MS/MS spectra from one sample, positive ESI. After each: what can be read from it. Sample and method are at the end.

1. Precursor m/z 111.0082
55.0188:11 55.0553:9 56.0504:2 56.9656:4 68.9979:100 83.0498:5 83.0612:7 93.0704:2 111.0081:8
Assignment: Precursor loses C2H2O to 68.9979. Ranked ion formulas (unconfirmed): C5H3O3+ 0.60. Under C5H3O3+: peaks explained: 68.9979 C3HO2+, 55.0188 C3H3O+. It comes off at 1.3 min.

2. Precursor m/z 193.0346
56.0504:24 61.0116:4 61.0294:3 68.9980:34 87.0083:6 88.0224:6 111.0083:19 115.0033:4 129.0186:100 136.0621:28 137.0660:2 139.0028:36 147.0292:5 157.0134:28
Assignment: Precursor loses 2 H2O to 157.0134, 3 H2O to 139.0028, CH2O2 + H2O to 129.0186. Likely Citric acid, O=C(O)CC(O)(CC(=O)O)C(=O)O (C6H8O7, [M+H]+). Class: Carboxylic acids and derivatives. It comes off at 1.3 min.
Ranked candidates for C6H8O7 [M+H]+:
  Citric acid, O=C(O)CC(O)(CC(=O)O)C(=O)O (72%)
  2-[(3R)-3,5,5-trihydroxy-2-oxooxolan-3-yl]acetic acid, O=C(O)CC1(O)CC(O)(O)OC1=O (9%)
  2-(dioxiran-3-ylmethyl)-2-hydroxybutanedioic acid, O=C(O)CC(O)(CC1OO1)C(=O)O (9%)
  none of these (10%)

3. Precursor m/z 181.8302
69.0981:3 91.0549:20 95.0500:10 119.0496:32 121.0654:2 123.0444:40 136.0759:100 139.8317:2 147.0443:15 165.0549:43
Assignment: No confident match or formula. It comes off at 1.4 min.

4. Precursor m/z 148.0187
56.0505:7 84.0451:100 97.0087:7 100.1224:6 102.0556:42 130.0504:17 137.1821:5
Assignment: Unassigned. It comes off at 1.6 min.

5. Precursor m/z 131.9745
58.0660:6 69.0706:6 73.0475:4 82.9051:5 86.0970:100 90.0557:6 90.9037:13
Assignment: No confident match or formula. It comes off at 4.0 min.

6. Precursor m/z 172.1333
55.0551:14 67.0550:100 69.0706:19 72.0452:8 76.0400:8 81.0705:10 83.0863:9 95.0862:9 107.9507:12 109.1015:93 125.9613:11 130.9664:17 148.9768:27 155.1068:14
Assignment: Precursor loses NH3 to 155.1068. Peaks explained: 155.1068 C9H15O2+, 109.1015 C8H13+, 69.0706 C5H9+, 67.0550 C5H7+. C9H18NO2+; most likely C9H14O2 as [M+NH4]+. No structure assigned. It comes off at 5.2 min.

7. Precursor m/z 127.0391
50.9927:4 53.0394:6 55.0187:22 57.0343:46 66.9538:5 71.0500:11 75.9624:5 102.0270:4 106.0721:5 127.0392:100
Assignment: Precursor loses C2H2O3 to 53.0394. Fragments: 71.0500 C4H7O+, 57.0343 C3H5O+, 55.0187 C3H3O+, 53.0394 C4H5+. Ion formula probably C6H7O3+. It comes off at 11.1 min.

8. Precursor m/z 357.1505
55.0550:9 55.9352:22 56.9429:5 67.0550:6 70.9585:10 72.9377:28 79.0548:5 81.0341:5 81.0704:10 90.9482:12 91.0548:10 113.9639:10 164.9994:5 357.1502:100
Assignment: Unknown. It comes off at 13.7 min.

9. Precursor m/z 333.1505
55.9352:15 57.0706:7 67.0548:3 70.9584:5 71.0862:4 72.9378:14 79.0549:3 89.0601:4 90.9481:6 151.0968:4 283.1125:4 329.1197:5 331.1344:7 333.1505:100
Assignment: No annotation. It comes off at 13.7 min.

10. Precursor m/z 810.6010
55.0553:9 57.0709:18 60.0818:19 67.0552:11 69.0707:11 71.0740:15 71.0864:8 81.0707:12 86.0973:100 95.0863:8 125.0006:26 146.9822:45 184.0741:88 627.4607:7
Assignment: Assigned ions: 184.0741 C5H15NO4P+, 86.0973 C5H12N+. C46H85NO8P+; most likely C46H84NO8P as [M+H]+. No structure assigned. Class: Glycerophospholipids. It comes off at 14.5 min.

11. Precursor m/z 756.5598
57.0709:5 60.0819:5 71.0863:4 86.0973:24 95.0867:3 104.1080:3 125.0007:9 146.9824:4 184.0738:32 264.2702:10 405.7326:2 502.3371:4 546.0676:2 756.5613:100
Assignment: Ranked ion formulas (unconfirmed): C40H79NNaO10+ 0.50. The first would be C40H79NO10 as [M+Na]+. Under C40H79NNaO10+: peaks explained: 264.2702 C18H34N+, 86.0973 C5H12N+. It comes off at 14.6 min.

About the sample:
Organism: Mus musculus domesticus
Acquired on: Q Exactive
This injection: material: serum
Title: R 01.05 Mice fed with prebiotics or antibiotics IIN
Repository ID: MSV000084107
